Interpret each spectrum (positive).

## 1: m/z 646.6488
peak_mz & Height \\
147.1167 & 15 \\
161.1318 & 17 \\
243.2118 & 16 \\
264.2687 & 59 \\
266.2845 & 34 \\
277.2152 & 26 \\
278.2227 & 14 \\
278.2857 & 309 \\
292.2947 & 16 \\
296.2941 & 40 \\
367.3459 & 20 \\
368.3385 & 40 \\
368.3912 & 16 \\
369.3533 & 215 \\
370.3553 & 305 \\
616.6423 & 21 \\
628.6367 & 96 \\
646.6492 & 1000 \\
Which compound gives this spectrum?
The ion is C43H84NO2+. This scan alone may not settle the call. Retention 540 s.

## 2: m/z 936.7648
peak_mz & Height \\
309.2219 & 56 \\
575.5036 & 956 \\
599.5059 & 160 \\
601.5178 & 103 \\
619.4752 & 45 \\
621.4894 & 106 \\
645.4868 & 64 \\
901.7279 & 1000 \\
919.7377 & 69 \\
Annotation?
Tentative composition C59H102NO7+. Retention 542 s.
Assigned peaks: 919.7377 = C59H99O7+ (loss of NH3); 901.7279 = C59H97O6+ (loss of H2O + NH3); 621.4894 = C41H65O4+; 619.4752 = C41H63O4+; 599.5059 = C39H67O4+; 575.5036 = C37H67O4+; 309.2219 = C22H29O+

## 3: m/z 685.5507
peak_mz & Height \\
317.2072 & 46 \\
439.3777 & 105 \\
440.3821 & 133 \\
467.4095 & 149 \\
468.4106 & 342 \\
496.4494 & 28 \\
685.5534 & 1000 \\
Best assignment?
Tentative composition C45H74NaO3+. Another ion of the same compound would help confirm this. Retention 540 s.

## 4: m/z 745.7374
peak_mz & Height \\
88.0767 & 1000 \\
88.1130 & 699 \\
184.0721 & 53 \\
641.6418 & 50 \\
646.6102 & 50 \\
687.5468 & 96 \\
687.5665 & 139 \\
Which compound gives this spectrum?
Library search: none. Formula: undetermined. Small ions: 88.1130 C5H14N+, 88.0767 C4H10NO+. Retention 554 s.

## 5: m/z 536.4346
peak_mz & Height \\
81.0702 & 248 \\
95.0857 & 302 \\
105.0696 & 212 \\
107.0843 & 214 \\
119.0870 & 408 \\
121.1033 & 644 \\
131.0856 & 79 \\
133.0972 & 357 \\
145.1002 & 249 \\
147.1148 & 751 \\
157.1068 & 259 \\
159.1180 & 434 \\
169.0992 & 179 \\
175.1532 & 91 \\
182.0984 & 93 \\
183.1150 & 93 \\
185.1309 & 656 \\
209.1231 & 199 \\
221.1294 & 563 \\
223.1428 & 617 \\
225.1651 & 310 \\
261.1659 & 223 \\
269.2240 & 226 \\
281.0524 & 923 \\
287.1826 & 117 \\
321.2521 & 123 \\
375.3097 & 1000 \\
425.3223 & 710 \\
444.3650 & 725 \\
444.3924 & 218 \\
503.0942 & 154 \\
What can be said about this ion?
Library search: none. Formula: undetermined. Small ions: 159.1180 C12H15+, 133.0972 C5H13N2O2+, 131.0856 C10H11+, 105.0696 C8H9+, 95.0857 C7H11+, 81.0702 C6H9+. Retention 563 s.

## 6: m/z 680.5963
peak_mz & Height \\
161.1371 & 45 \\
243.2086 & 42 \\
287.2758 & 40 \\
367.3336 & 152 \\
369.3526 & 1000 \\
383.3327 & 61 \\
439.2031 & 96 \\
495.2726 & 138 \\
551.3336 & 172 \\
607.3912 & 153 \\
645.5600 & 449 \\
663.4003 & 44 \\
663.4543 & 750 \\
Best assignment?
[M+NH4]+ of C45H74O3; a weak lead is CCCc1oc(CCCCCCCCC(=O)OC2CCC3(C)C(=CCC4C3CCC3(C)C(C(C)CCCC(C)C)CCC43)C2)c(C)c1C or something close to it. Class: Steroids and steroid derivatives. This scan alone may not settle the call. Retention 543 s.
Assigned peaks: 645.5600 = C45H73O2+ (loss of H2O + NH3); 383.3327 = C27H43O+; 369.3526 = C27H45+; 287.2758 = C21H35+

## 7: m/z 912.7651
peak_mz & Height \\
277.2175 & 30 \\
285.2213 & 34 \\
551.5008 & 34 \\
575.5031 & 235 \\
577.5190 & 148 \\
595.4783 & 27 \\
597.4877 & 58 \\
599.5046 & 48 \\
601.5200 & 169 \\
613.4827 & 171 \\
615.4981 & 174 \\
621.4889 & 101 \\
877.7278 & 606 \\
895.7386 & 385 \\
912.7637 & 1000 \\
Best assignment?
Tentative composition C57H102NO7+. Retention 550 s.
Assigned peaks: 912.7637 = C57H102NO7+ precursor; 895.7386 = C57H99O7+ (loss of NH3); 877.7278 = C57H97O6+ (loss of H2O + NH3); 615.4981 = C39H67O5+; 613.4827 = C39H65O5+; 601.5200 = C39H69O4+; 599.5046 = C39H67O4+; 597.4877 = C39H65O4+; 577.5190 = C37H69O4+; 575.5031 = C37H67O4+; 285.2213 = C20H29O+; 277.2175 = C18H29O2+

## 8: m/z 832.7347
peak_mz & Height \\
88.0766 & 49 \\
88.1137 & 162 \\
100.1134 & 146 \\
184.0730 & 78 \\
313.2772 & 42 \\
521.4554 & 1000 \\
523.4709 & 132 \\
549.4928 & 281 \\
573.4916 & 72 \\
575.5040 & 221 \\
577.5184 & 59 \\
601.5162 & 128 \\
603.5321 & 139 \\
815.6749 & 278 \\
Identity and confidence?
The ion is C52H98NO6+. This scan alone may not settle the call. Retention 561 s.

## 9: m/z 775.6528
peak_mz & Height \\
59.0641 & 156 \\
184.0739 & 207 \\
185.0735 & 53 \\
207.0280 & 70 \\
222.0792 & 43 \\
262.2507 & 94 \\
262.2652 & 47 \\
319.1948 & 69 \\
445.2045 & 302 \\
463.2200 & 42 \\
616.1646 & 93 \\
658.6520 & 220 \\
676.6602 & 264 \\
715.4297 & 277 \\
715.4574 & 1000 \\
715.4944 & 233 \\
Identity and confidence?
Tentative composition C47H87N2O6+. Another ion of the same compound would help confirm this. Retention 539 s.

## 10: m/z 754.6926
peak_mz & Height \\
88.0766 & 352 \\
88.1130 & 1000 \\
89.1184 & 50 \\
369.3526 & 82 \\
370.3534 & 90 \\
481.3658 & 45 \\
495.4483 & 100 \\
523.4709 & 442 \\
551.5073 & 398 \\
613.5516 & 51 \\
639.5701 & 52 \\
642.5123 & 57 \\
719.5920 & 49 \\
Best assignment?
The ion is C46H92NO6+. This scan alone may not settle the call. Retention 545 s.
Assigned peaks: 551.5073 = C35H67O4+; 369.3526 = C27H45+

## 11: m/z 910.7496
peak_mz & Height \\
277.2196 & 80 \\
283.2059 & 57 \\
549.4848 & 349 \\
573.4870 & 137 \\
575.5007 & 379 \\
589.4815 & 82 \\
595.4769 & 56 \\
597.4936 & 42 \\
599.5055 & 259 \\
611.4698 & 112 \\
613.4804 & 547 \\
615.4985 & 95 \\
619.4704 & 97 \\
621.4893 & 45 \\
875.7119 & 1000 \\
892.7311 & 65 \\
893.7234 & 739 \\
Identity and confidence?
Ion C57H100NO7+, likely [M+NH4]+ of C57H96O7; structure open. Class: Glycerolipids. Retention 537 s.
Assigned peaks: 893.7234 = C57H97O7+ (loss of NH3); 875.7119 = C57H95O6+ (loss of H2O + NH3); 621.4893 = C41H65O4+; 615.4985 = C39H67O5+; 611.4698 = C39H63O5+; 599.5055 = C39H67O4+; 595.4769 = C39H63O4+; 573.4870 = C37H65O4+; 283.2059 = C20H27O+

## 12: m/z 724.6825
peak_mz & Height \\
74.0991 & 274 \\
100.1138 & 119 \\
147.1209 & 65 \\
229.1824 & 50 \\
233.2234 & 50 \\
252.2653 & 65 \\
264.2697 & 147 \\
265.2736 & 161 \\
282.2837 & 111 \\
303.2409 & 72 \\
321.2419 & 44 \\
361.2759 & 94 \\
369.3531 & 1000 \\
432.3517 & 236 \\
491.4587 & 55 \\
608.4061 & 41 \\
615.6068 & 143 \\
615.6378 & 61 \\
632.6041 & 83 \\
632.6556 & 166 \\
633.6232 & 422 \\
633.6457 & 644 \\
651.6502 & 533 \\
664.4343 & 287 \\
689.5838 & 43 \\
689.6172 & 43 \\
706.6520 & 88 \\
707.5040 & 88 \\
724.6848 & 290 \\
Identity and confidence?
Tentative composition C45H90NO5+. Retention 531 s.
Assigned peaks: 724.6848 = C45H90NO5+ precursor; 615.6068 = C42H79O2+ (loss of C3H11NO3); 369.3531 = C27H45+; 361.2759 = C23H37O3+; 321.2419 = C20H33O3+; 264.2697 = C18H34N+

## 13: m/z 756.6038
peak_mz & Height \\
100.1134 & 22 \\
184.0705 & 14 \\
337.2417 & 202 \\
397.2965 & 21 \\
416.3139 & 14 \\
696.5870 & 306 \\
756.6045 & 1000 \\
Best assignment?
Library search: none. Formula: undetermined. Neutral losses: C2H4O2 to 696.5870. Small ions: 100.1134 C6H14N+. Retention 554 s.

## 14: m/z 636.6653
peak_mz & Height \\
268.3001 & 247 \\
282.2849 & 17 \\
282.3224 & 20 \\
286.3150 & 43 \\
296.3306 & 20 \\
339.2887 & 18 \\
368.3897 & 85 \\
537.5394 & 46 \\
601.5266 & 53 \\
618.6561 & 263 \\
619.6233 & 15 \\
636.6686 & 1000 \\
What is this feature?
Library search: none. Formula candidates: C42H86NO2+ (score 0.95, explains 46%). The first would be C42H85NO2 as [M+H]+. Under C42H86NO2+: fragments: 618.6561 C42H84NO+, 368.3897 C24H50NO+, 268.3001 C18H38N+. Neutral losses: H2O to 618.6561. Retention 553 s.

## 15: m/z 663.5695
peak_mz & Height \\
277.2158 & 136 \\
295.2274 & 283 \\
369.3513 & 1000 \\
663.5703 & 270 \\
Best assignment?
Ion C45H75O3+, likely [M+H]+ of C45H74O3; structure open. Retention 563 s.
Ranked candidates for C45H74O3 [M+H]+: 14% CCCCCc1oc(CCCCCCC(=O)OC2CCC3(C)C(=CCC4C3CCC3(C)C(C(C)CCCC(C)C)CCC43)C2)c(C)c1C; 86% not listed
Assigned peaks: 663.5703 = C45H75O3+ precursor; 369.3513 = C27H45+; 295.2274 = C18H31O3+; 277.2158 = C18H29O2+

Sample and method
Run type: pooled QC
Method: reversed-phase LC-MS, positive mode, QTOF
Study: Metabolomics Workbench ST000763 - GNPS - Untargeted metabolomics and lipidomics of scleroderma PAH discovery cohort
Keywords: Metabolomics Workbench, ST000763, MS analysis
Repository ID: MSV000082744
